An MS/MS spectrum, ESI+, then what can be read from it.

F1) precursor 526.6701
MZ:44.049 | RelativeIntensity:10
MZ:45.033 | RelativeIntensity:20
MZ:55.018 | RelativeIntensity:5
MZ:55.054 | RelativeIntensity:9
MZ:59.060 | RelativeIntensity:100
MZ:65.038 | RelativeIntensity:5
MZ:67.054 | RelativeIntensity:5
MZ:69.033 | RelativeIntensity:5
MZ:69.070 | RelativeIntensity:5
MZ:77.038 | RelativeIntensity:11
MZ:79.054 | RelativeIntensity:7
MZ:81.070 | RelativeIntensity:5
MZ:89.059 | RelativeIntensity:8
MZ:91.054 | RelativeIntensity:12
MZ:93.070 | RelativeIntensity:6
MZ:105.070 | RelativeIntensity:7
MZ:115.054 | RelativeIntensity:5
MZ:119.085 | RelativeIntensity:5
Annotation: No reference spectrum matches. No formula scored well. By mass alone: 119.085 C9H11+, 115.054 C9H7+, 105.070 C8H9+, 93.070 C7H9+, 91.054 C7H7+, 89.059 C4H9O2+, 81.070 C6H9+, 79.054 C6H7+, 77.038 C6H5+, 67.054 C5H7+, 65.038 C5H5+, 59.060 C2H7N2+, 55.054 C4H7+. Retention time: 414 s.

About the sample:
Species named by the depositors: Water
Study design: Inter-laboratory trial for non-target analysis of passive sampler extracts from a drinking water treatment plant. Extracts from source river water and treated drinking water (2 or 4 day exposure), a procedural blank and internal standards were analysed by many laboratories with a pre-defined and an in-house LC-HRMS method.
Material: river water passive sampler extract
Method: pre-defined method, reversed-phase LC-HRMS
